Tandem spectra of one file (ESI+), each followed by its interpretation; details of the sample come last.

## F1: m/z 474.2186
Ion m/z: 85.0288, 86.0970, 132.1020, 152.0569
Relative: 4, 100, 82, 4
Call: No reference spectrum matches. Candidate ion formulas, none certain: C18H36NO13+ (67% of fragment height). By mass alone: 132.1020 C6H14NO2+, 86.0970 C5H12N+. Collision energy 27.5.

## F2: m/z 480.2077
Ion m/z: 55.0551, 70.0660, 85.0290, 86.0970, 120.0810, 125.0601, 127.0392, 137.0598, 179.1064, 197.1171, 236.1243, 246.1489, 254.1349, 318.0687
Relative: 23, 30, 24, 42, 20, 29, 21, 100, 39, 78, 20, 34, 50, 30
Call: Best ion formula, uncertain: C20H34NO12+. Collision energy 27.5.
Annotated peaks: m/z 246.1489 C15H20NO2+; m/z 197.1171 C11H17O3+; m/z 179.1064 C11H15O2+; m/z 137.0598 C8H9O2+; m/z 127.0392 C6H7O3+; m/z 125.0601 C7H9O2+; m/z 85.0290 C4H5O2+; m/z 55.0551 C4H7+

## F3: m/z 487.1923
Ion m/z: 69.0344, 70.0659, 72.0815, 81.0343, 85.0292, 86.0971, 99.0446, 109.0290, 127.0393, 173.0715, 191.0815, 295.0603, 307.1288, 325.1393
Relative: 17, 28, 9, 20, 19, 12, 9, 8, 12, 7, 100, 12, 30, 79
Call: Likely formula C21H30N2O11 ([M+H]+, ion C21H31N2O11+). Collision energy 27.5.
Annotated peaks: m/z 325.1393 C15H21N2O6+; m/z 307.1288 C15H19N2O5+; m/z 191.0815 C10H11N2O2+; m/z 173.0715 C10H9N2O+; m/z 127.0393 C6H7O3+; m/z 109.0290 C6H5O2+; m/z 99.0446 C5H7O2+; m/z 86.0971 C5H12N+; m/z 85.0292 C4H5O2+; m/z 81.0343 C5H5O+; m/z 72.0815 C4H10N+; m/z 70.0659 C4H8N+; m/z 69.0344 C4H5O+

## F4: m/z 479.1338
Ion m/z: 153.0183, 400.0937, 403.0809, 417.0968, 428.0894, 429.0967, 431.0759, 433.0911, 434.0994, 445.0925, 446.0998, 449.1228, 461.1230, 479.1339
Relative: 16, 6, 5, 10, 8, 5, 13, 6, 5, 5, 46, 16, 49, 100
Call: Likely formula C26H22O9 ([M+H]+, ion C26H23O9+). Collision energy 27.5.
Annotated peaks: m/z 479.1339 C26H23O9+ precursor; m/z 461.1230 C26H21O8+ loss of H2O; m/z 449.1228 C25H21O8+ loss of CH2O; m/z 446.0998 C25H18O8+•; m/z 445.0925 C25H17O8+ loss of CH6O; m/z 434.0994 C24H18O8+•; m/z 431.0759 C24H15O8+ loss of C2H8O; m/z 429.0967 C25H17O7+ loss of CH6O2; m/z 428.0894 C25H16O7+•; m/z 417.0968 C24H17O7+ loss of C2H6O2; m/z 153.0183 C7H5O4+

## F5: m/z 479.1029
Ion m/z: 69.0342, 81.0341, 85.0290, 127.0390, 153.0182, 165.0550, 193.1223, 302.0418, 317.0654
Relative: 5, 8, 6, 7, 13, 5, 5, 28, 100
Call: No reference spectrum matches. No formula scored well. By mass alone: 127.0390 C6H7O3+, 85.0290 C4H5O2+, 81.0341 C5H5O+. Collision energy 27.5.

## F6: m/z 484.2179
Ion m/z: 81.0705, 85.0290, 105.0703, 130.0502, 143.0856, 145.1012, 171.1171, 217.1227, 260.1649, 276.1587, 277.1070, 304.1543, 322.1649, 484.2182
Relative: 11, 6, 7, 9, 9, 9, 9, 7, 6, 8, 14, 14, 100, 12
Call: Likely formula C23H33NO10 ([M+H]+, ion C23H34NO10+). Collision energy 27.5.
Annotated peaks: m/z 484.2182 C23H34NO10+ precursor; m/z 322.1649 C17H24NO5+; m/z 304.1543 C17H22NO4+; m/z 277.1070 C15H17O5+; m/z 260.1649 C16H22NO2+; m/z 217.1227 C14H17O2+; m/z 171.1171 C13H15+; m/z 145.1012 C11H13+; m/z 143.0856 C11H11+; m/z 130.0502 C5H8NO3+; m/z 105.0703 C8H9+; m/z 85.0290 C4H5O2+; m/z 81.0705 C6H9+

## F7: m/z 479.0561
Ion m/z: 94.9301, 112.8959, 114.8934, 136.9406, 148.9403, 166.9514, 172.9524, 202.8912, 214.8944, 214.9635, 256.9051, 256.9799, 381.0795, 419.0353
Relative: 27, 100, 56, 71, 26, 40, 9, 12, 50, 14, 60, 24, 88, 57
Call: Reads as inorganic or metal-containing ion. Collision energy 27.5.

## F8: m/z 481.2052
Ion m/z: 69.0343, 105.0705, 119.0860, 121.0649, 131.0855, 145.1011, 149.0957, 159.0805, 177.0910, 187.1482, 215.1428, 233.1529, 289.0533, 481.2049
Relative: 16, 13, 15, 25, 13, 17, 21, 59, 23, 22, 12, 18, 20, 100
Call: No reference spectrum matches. No formula scored well. By mass alone: 159.0805 C11H11O+, 145.1011 C11H13+, 131.0855 C10H11+, 121.0649 C8H9O+, 119.0860 C9H11+, 105.0705 C8H9+. Collision energy 27.5.

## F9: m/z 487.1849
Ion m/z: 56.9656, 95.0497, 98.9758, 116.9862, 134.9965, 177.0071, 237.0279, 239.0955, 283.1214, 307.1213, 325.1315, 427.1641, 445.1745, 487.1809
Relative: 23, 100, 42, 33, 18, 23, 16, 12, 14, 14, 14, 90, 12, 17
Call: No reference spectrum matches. No formula scored well. Precursor loses C2H2O to 445.1745, C2H4O2 to 427.1641, C6H12O6 to 307.1213. By mass alone: 95.0497 C6H7O+. Collision energy 27.5.

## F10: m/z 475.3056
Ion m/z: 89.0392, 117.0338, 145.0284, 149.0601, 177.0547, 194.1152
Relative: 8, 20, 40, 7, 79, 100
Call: Best ion formula, uncertain: C28H43O6+. Collision energy 27.5.
Annotated peaks: m/z 177.0547 C10H9O3+; m/z 149.0601 C9H9O2+; m/z 145.0284 C9H5O2+; m/z 117.0338 C8H5O+; m/z 89.0392 C7H5+

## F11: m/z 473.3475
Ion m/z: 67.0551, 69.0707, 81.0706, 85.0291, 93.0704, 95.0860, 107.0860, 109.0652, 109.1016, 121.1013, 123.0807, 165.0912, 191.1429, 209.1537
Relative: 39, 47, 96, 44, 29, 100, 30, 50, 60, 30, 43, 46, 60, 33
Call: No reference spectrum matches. No formula scored well. By mass alone: 123.0807 C8H11O+, 121.1013 C9H13+, 109.1016 C8H13+, 109.0652 C7H9O+, 107.0860 C8H11+, 95.0860 C7H11+, 93.0704 C7H9+. Collision energy 27.5.

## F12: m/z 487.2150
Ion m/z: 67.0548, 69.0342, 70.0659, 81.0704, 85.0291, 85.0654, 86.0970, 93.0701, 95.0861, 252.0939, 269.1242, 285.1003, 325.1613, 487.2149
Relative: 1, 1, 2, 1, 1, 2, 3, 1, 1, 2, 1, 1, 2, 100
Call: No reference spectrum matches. No formula scored well. By mass alone: 95.0861 C7H11+, 93.0701 C7H9+, 86.0970 C5H12N+, 85.0654 C5H9O+, 85.0291 C4H5O2+, 81.0704 C6H9+, 67.0548 C5H7+. Collision energy 27.5.

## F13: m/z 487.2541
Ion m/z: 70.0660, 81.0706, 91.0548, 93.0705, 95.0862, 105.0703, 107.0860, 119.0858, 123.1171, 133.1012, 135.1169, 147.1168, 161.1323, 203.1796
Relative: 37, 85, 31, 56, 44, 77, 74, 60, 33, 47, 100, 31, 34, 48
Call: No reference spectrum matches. No formula scored well. By mass alone: 147.1168 C11H15+, 135.1169 C10H15+, 133.1012 C10H13+, 123.1171 C9H15+, 119.0858 C9H11+, 107.0860 C8H11+, 105.0703 C8H9+, 95.0862 C7H11+, 93.0705 C7H9+, 91.0548 C7H7+. Collision energy 27.5.

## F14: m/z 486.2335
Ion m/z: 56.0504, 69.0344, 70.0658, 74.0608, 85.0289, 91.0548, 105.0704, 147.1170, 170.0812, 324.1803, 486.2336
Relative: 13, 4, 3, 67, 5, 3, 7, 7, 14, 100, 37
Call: Likely formula C23H35NO10 ([M+H]+, ion C23H36NO10+). Collision energy 27.5.
Annotated peaks: m/z 486.2336 C23H36NO10+ precursor; m/z 324.1803 C17H26NO5+; m/z 170.0812 C8H12NO3+; m/z 147.1170 C11H15+; m/z 105.0704 C8H9+; m/z 85.0289 C4H5O2+; m/z 74.0608 C3H8NO+; m/z 56.0504 C3H6N+

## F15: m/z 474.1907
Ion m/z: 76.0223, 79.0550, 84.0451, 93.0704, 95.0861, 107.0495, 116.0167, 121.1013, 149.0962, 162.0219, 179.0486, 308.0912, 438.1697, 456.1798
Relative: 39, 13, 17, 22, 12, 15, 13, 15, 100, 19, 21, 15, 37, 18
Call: Best ion formula, uncertain: C20H32N3O8S+. Likely class: Carboxylic acids and derivatives. Collision energy 27.5.
Annotated peaks: m/z 456.1798 C20H30N3O7S+ loss of H2O; m/z 438.1697 C20H28N3O6S+ loss of 2 H2O; m/z 308.0912 C10H18N3O6S+; m/z 162.0219 C5H8NO3S+; m/z 149.0962 C10H13O+; m/z 121.1013 C9H13+; m/z 116.0167 C4H6NOS+; m/z 107.0495 C7H7O+; m/z 95.0861 C7H11+; m/z 93.0704 C7H9+; m/z 84.0451 C4H6NO+; m/z 79.0550 C6H7+; m/z 76.0223 C2H6NS+

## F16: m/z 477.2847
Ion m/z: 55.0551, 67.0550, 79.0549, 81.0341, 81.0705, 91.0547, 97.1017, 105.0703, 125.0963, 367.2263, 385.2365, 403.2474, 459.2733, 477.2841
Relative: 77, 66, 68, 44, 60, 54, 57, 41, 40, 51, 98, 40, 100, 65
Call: Ion formula C27H41O7+; adduct and structure open. Collision energy 27.5.
Annotated peaks: m/z 477.2841 C27H41O7+ precursor; m/z 125.0963 C8H13O+; m/z 105.0703 C8H9+; m/z 97.1017 C7H13+; m/z 91.0547 C7H7+; m/z 81.0705 C6H9+; m/z 81.0341 C5H5O+; m/z 79.0549 C6H7+; m/z 67.0550 C5H7+; m/z 55.0551 C4H7+

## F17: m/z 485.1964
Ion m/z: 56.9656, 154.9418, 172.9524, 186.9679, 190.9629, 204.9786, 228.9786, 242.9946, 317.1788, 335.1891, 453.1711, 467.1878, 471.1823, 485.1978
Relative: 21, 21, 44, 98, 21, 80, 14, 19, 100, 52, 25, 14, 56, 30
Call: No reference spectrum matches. No formula scored well. Precursor loses H2O to 467.1878, CH4O to 453.1711. Collision energy 27.5.

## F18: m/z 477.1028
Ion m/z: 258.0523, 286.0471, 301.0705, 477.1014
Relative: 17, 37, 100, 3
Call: [M+H]+ of C22H20O12; a weak lead is Chrysoeriol glucuronide, COc1cc(-c2cc(=O)c3c(O)cc(OC4OC(C(=O)O)C(O)C(O)C4O)cc3o2)ccc1O or something close to it. Likely class: Flavonoids. Collision energy 27.5.
Possible structures for C22H20O12 [M+H]+ (probability): Chrysoeriol glucuronide, COc1cc(-c2cc(=O)c3c(O)cc(OC4OC(C(=O)O)C(O)C(O)C4O)cc3o2)ccc1O: 0.26; Diosmetin 7-glucuronide, COc1ccc(-c2cc(=O)c3c(O)cc(OC4OC(C(=O)O)C(O)C(O)C4O)cc3o2)cc1O: 0.17; something else: 0.57
Annotated peaks: m/z 477.1014 C22H21O12+ precursor; m/z 301.0705 C16H13O6+; m/z 286.0471 C15H10O6+•; m/z 258.0523 C14H10O5+•

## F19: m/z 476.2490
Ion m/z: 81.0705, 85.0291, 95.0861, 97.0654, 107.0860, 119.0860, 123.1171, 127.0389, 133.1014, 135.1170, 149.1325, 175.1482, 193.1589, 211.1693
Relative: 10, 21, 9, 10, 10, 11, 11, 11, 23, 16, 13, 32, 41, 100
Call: [M+NH4]+ of C22H34O10; a weak lead is CC1=CC(=O)CC(C)(C)C1CCC(C)OC1OC(COC(=O)CC(=O)O)C(O)C(O)C1O or something close to it. Collision energy 27.5.
Possible structures for C22H34O10 [M+NH4]+ (probability): CC1=CC(=O)CC(C)(C)C1CCC(C)OC1OC(COC(=O)CC(=O)O)C(O)C(O)C1O: 0.35; something else: 0.65
Annotated peaks: m/z 211.1693 C13H23O2+; m/z 193.1589 C13H21O+; m/z 175.1482 C13H19+; m/z 149.1325 C11H17+; m/z 135.1170 C10H15+; m/z 133.1014 C10H13+; m/z 127.0389 C6H7O3+; m/z 123.1171 C9H15+; m/z 119.0860 C9H11+; m/z 107.0860 C8H11+; m/z 97.0654 C6H9O+; m/z 95.0861 C7H11+; m/z 85.0291 C4H5O2+; m/z 81.0705 C6H9+

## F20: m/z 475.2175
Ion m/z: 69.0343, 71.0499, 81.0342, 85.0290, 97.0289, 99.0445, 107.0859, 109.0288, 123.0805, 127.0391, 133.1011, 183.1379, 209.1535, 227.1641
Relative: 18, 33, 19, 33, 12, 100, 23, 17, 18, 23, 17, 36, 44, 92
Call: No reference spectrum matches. No formula scored well. By mass alone: 133.1011 C10H13+, 127.0391 C6H7O3+, 123.0805 C8H11O+, 109.0288 C6H5O2+, 107.0859 C8H11+, 99.0445 C5H7O2+, 97.0289 C5H5O2+, 85.0290 C4H5O2+. Collision energy 27.5.

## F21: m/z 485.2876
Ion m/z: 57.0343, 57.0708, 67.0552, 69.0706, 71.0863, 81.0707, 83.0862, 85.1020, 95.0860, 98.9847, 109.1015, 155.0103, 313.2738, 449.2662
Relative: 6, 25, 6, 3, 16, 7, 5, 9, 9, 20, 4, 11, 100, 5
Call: Tentatively the lipid LPG 16:0 (C22H45O9P, [M+H]+). Collision energy 27.5.
Annotated peaks: m/z 449.2662 C22H42O7P+ loss of 2 H2O; m/z 313.2738 C19H37O3+; m/z 155.0103 C3H8O5P+; m/z 109.1015 C8H13+; m/z 98.9847 H4O4P+; m/z 95.0860 C7H11+; m/z 85.1020 C6H13+; m/z 83.0862 C6H11+; m/z 81.0707 C6H9+; m/z 71.0863 C5H11+; m/z 67.0552 C5H7+; m/z 57.0708 C4H9+; m/z 57.0343 C3H5O+

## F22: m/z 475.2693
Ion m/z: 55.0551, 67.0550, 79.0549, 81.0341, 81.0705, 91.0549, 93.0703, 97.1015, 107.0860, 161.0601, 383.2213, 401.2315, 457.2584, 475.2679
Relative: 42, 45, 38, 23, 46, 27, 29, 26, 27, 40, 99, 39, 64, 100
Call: Ion formula C27H39O7+; adduct and structure open. Collision energy 27.5.
Annotated peaks: m/z 475.2679 C27H39O7+ precursor; m/z 457.2584 C27H37O6+ loss of H2O; m/z 161.0601 C10H9O2+; m/z 107.0860 C8H11+; m/z 97.1015 C7H13+; m/z 93.0703 C7H9+; m/z 91.0549 C7H7+; m/z 81.0705 C6H9+; m/z 81.0341 C5H5O+; m/z 79.0549 C6H7+; m/z 67.0550 C5H7+; m/z 55.0551 C4H7+

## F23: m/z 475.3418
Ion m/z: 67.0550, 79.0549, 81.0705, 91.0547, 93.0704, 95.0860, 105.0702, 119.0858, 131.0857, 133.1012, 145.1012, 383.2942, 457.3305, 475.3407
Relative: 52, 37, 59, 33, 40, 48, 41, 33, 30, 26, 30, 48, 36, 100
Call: Best ion formula, uncertain: C29H47O5+. Collision energy 27.5.
Annotated peaks: m/z 475.3407 C29H47O5+ precursor; m/z 383.2942 C26H39O2+ loss of C3H8O3; m/z 145.1012 C11H13+; m/z 133.1012 C10H13+; m/z 131.0857 C10H11+; m/z 119.0858 C9H11+; m/z 105.0702 C8H9+; m/z 95.0860 C7H11+; m/z 93.0704 C7H9+; m/z 91.0547 C7H7+; m/z 81.0705 C6H9+; m/z 79.0549 C6H7+; m/z 67.0550 C5H7+

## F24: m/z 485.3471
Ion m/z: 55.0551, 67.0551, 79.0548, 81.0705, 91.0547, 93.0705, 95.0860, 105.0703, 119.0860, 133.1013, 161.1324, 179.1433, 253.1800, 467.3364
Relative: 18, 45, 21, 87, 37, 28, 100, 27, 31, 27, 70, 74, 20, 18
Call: Likely formula C27H48O7 ([M+H]+, ion C27H49O7+). Likely class: Glycerolipids. Collision energy 27.5.
Annotated peaks: m/z 467.3364 C27H47O6+ loss of H2O; m/z 253.1800 C15H25O3+; m/z 179.1433 C12H19O+; m/z 161.1324 C12H17+; m/z 133.1013 C10H13+; m/z 119.0860 C9H11+; m/z 105.0703 C8H9+; m/z 95.0860 C7H11+; m/z 93.0705 C7H9+; m/z 91.0547 C7H7+; m/z 81.0705 C6H9+; m/z 79.0548 C6H7+; m/z 67.0551 C5H7+; m/z 55.0551 C4H7+

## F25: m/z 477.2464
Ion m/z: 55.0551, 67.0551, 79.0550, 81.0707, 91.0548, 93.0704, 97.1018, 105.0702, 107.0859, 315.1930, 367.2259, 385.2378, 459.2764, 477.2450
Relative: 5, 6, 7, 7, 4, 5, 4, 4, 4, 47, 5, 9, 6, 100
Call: Likely formula C24H38O8 ([M+Na]+, ion C24H38NaO8+). Collision energy 27.5.
Annotated peaks: m/z 477.2450 C24H38NaO8+ precursor; m/z 385.2378 C24H33O4+ loss of H5NaO4; m/z 367.2259 C22H32NaO3+; m/z 315.1930 C18H28NaO3+; m/z 107.0859 C8H11+; m/z 105.0702 C8H9+; m/z 97.1018 C7H13+; m/z 93.0704 C7H9+; m/z 91.0548 C7H7+; m/z 81.0707 C6H9+; m/z 79.0550 C6H7+; m/z 67.0551 C5H7+; m/z 55.0551 C4H7+

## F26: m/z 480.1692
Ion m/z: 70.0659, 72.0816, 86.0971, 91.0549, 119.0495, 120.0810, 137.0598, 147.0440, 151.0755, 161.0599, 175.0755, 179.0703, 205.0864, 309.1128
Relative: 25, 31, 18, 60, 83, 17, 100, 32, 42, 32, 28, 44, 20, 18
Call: Likely formula C23H29NO8S ([M+H]+, ion C23H30NO8S+). Collision energy 27.5.
Possible structures for C23H29NO8S [M+H]+ (probability): COc1cc(C(SCC(N)C(=O)O)C(CO)Oc2ccc(C=CCO)cc2OC)ccc1O (in silico): 0.16; something else: 0.84
Annotated peaks: m/z 309.1128 C19H17O4+; m/z 205.0864 C12H13O3+; m/z 179.0703 C10H11O3+; m/z 175.0755 C11H11O2+; m/z 161.0599 C10H9O2+; m/z 151.0755 C9H11O2+; m/z 147.0440 C9H7O2+; m/z 137.0598 C8H9O2+; m/z 120.0810 C8H10N+; m/z 119.0495 C8H7O+; m/z 91.0549 C7H7+; m/z 86.0971 C5H12N+; m/z 72.0816 C4H10N+; m/z 70.0659 C4H8N+

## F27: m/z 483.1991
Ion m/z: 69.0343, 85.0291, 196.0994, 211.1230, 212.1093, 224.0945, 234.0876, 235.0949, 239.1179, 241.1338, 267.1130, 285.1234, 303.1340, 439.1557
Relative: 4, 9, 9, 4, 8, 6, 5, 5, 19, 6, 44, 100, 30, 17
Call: Likely formula C22H30N2O10 ([M+H]+, ion C22H31N2O10+). Collision energy 27.5.
Annotated peaks: m/z 303.1340 C16H19N2O4+; m/z 285.1234 C16H17N2O3+; m/z 241.1338 C15H17N2O+; m/z 239.1179 C15H15N2O+; m/z 85.0291 C4H5O2+; m/z 69.0343 C4H5O+

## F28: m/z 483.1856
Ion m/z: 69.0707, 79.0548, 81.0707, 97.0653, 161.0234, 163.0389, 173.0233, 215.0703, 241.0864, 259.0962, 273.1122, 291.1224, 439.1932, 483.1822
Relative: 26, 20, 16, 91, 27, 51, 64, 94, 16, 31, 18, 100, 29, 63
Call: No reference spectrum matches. No formula scored well. By mass alone: 97.0653 C6H9O+, 79.0548 C6H7+. Collision energy 27.5.

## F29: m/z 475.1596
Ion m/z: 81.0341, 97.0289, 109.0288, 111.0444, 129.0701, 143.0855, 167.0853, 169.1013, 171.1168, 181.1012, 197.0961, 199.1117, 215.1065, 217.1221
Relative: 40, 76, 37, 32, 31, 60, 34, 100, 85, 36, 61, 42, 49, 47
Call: Best ion formula, uncertain: C24H27O10+. Collision energy 27.5.
Annotated peaks: m/z 217.1221 C14H17O2+; m/z 215.1065 C14H15O2+; m/z 199.1117 C14H15O+; m/z 197.0961 C14H13O+; m/z 181.1012 C14H13+; m/z 171.1168 C13H15+; m/z 169.1013 C13H13+; m/z 167.0853 C13H11+; m/z 143.0855 C11H11+; m/z 129.0701 C10H9+; m/z 111.0444 C6H7O2+; m/z 109.0288 C6H5O2+; m/z 97.0289 C5H5O2+; m/z 81.0341 C5H5O+

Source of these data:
Study organism: Taraxacum mongolicum
Acquired on: Q Exactive
Data set: Reference metabolome of Taraxacum mongolicum, several tissues, redundant spectra removed
